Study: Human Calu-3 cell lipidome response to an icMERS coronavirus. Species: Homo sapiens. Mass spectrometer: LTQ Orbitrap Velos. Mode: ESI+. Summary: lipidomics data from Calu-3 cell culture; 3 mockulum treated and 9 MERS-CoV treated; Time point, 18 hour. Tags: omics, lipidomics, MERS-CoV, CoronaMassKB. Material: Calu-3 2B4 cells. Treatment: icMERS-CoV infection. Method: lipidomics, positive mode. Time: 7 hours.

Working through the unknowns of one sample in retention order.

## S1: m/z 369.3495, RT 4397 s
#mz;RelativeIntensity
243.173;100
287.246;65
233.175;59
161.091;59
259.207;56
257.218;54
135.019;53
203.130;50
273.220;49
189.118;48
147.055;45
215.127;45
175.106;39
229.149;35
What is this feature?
Ion formula C27H45+; adduct and structure open. A better scan would help confirm this. Some main peaks are unassigned, so the spectrum may be mixed.

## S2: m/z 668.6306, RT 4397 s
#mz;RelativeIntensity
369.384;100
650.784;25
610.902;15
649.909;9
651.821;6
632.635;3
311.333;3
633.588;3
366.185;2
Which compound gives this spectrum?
Ion formula C45H82NO2+; adduct and structure open. A better scan would help confirm this.

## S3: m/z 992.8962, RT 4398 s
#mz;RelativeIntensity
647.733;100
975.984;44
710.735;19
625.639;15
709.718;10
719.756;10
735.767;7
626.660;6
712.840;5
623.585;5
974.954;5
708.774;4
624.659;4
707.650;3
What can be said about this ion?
Best ion formula, uncertain: C65H118NO5+. A better scan would help confirm this.

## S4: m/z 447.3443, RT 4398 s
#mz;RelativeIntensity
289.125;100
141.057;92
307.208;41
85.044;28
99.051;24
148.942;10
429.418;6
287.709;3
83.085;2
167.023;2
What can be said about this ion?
Best ion formula, uncertain: C28H47O4+. A better scan would help confirm this. Some main peaks are unassigned, so the spectrum may be mixed.

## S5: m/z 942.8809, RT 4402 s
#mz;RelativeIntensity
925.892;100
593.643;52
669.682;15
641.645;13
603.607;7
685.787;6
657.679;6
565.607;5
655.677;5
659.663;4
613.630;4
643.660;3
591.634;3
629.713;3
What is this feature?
Best ion formula, uncertain: C61H116NO5+. A better scan would help confirm this. Some main peaks are unassigned, so the spectrum may be mixed.

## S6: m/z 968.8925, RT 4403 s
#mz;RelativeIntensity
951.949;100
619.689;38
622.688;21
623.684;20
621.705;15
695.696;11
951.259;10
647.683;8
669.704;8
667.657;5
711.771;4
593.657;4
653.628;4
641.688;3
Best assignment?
Best ion formula, uncertain: C63H118NO5+. A better scan would help confirm this.

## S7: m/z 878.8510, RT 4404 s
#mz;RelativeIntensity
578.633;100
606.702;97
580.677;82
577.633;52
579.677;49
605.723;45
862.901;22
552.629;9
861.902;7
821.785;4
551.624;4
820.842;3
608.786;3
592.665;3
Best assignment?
Best ion formula, uncertain: C56H112NO5+. A better scan would help confirm this.

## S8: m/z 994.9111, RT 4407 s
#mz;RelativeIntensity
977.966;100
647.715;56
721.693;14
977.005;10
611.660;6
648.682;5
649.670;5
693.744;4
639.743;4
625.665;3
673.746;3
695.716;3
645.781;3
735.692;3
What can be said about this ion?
Best ion formula, uncertain: C65H120NO5+. Another ion of the same compound would help confirm this.

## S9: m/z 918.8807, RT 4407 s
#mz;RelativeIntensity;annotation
645.686;100;
619.661;68;
901.861;62;C59H113O5+
563.586;19;
591.643;13;C41H83O+
577.567;9;
673.702;9;
647.653;5;
617.696;4;C44H89+
659.682;3;
633.672;3;
631.728;2;
605.597;2;
549.666;2;
Annotation?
Best ion formula, uncertain: C59H116NO5+. A better scan would help confirm this.
Candidates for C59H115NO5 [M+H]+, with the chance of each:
CCCCCCCCCCCCCCCCCCCCC=CC(O)C(CO)NC(=O)CCCCCCCCCCCOC(=O)CCCCCCCCCCCCCCCCCCCCC, p=0.05
CCCCCCCCCCCCCCCCCC=CC(O)C(CO)NC(=O)CCCCCCCCCCCCCCOC(=O)CCCCCCCCCCCCCCCCCCCCC, p=0.05
CCCCCCCCCCCCCCCCCCCCCC=CC(O)C(CO)NC(=O)CCCCCCCCCCCOC(=O)CCCCCCCCCCCCCCCCCCCC, p=0.04
CCCCCCCCCCCCCCCCC=CC(O)C(CO)NC(=O)CCCCCCCCCCCCCCCCOC(=O)CCCCCCCCCCCCCCCCCCCC, p=0.04
CCCCCCCCCCCCCCCCCCCCCCC=CC(O)C(CO)NC(=O)CCCCCCCCCCCOC(=O)CCCCCCCCCCCCCCCCCCC, p=0.03
not listed, p=0.79

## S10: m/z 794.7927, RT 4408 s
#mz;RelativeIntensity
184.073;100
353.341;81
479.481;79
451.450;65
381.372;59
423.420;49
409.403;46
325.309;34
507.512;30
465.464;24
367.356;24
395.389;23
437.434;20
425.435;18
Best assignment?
Not annotated.

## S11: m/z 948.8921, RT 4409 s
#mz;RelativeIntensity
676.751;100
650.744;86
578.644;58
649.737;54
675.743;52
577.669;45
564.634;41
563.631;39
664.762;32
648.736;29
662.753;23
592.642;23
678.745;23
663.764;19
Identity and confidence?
Best ion formula, uncertain: C60H118NO6+.

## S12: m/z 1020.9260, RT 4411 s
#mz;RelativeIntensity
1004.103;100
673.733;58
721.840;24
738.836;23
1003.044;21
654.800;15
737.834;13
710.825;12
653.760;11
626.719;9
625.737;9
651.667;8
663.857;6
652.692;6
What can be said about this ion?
Best ion formula, uncertain: C67H122NO5+. A better scan would help confirm this.

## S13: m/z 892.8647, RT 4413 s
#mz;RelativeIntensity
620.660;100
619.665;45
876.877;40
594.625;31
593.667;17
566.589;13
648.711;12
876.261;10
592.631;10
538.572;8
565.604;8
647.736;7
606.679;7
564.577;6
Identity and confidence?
Best ion formula, uncertain: C57H114NO5+.

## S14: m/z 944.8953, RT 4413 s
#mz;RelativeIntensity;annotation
645.692;100;C45H89O+
927.893;71;C61H117NO4+•
671.712;41;
673.721;26;C47H93O+
591.628;13;
617.650;7;
589.633;6;
647.718;6;
563.605;6;
603.675;6;
575.578;4;
659.663;3;
577.594;3;
619.681;3;
Identity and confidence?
Best ion formula, uncertain: C61H118NO5+. A better scan would help confirm this.

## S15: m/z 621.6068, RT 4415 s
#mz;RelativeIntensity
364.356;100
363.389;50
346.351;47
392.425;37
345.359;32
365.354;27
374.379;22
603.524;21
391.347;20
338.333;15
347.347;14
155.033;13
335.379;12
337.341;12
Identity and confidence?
Unassigned.

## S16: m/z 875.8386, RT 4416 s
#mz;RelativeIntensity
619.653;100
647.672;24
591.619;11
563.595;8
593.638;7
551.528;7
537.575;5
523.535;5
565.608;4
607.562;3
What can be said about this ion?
Ion formula C57H111O5+; adduct and structure open. A better scan would help confirm this. Some main peaks are unassigned, so the spectrum may be mixed.

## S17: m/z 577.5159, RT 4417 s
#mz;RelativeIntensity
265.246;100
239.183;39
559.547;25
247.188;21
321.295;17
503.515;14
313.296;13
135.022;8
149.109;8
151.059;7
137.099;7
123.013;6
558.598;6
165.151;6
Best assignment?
Best ion formula, uncertain: C37H69O4+. A better scan would help confirm this.

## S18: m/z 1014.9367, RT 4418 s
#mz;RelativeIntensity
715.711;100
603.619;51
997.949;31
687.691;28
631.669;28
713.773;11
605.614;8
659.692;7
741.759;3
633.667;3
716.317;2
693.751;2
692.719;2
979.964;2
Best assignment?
Ion formula C65H124NO6+; adduct and structure open. A better scan would help confirm this.

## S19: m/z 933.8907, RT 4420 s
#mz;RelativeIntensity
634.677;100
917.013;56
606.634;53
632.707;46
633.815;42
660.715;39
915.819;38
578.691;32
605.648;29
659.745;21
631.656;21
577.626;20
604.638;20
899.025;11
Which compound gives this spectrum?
Best ion formula, uncertain: C59H117N2O5+. A better scan would help confirm this.

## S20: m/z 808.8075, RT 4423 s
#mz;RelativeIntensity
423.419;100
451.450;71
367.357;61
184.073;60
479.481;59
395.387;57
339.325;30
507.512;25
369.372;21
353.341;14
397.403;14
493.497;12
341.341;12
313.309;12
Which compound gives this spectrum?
Unknown.

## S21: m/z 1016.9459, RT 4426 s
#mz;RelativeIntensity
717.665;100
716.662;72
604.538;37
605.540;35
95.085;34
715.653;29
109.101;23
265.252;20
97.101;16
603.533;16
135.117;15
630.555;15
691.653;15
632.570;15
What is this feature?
Best ion formula, uncertain: C65H124NO6+. What was isolated is the M+2 isotope of that ion.

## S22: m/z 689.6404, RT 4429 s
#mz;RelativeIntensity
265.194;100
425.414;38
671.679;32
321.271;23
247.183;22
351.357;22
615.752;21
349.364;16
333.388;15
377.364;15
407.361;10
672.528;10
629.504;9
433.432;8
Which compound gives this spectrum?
Best ion formula, uncertain: C45H85O4+. A better scan would help confirm this.

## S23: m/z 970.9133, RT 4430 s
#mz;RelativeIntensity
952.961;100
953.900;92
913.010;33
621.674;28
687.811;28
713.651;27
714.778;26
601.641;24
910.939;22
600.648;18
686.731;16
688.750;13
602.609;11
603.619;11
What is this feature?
Best ion formula, uncertain: C63H120NO5+. A better scan would help confirm this.

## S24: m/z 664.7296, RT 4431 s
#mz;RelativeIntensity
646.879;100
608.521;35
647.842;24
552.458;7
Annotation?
Likely inorganic or metal-containing ion.

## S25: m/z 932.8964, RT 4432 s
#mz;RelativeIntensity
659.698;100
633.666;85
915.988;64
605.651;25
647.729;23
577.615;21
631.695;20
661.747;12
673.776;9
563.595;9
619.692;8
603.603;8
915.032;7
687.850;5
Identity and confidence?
Best ion formula, uncertain: C60H118NO5+. A better scan would help confirm this.

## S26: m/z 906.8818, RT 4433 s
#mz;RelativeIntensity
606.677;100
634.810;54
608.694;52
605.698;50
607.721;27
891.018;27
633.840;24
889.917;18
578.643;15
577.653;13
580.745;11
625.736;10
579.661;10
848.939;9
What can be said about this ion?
Best ion formula, uncertain: C58H116NO5+. A better scan would help confirm this.

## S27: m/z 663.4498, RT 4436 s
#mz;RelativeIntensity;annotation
607.426;100;C39H60O3P+
551.376;20;
Annotation?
Likely Tris(2,4-di-tert-butylphenyl)phosphate, CC(C)(C)c1ccc(OP(=O)(Oc2ccc(C(C)(C)C)cc2C(C)(C)C)Oc2ccc(C(C)(C)C)cc2C(C)(C)C)c(C(C)(C)C)c1 (C42H63O4P, [M+H]+). A better scan would help confirm this.
Candidates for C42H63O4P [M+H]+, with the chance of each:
Tris(2,4-di-tert-butylphenyl)phosphate, CC(C)(C)c1ccc(OP(=O)(Oc2ccc(C(C)(C)C)cc2C(C)(C)C)Oc2ccc(C(C)(C)C)cc2C(C)(C)C)c(C(C)(C)C)c1, p=0.74
tris(3,5-ditert-butylphenyl) phosphate, CC(C)(C)c1cc(OP(=O)(Oc2cc(C(C)(C)C)cc(C(C)(C)C)c2)Oc2cc(C(C)(C)C)cc(C(C)(C)C)c2)cc(C(C)(C)C)c1, p=0.04
not listed, p=0.22

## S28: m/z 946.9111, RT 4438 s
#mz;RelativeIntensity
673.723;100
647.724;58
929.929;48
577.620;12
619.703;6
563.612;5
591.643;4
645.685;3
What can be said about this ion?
Best ion formula, uncertain: C61H120NO5+. A better scan would help confirm this.

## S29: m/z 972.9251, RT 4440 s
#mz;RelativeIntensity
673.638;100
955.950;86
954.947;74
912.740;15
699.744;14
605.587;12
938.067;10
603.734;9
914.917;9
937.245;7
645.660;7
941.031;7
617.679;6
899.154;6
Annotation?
Best ion formula, uncertain: C63H122NO5+. A better scan would help confirm this.
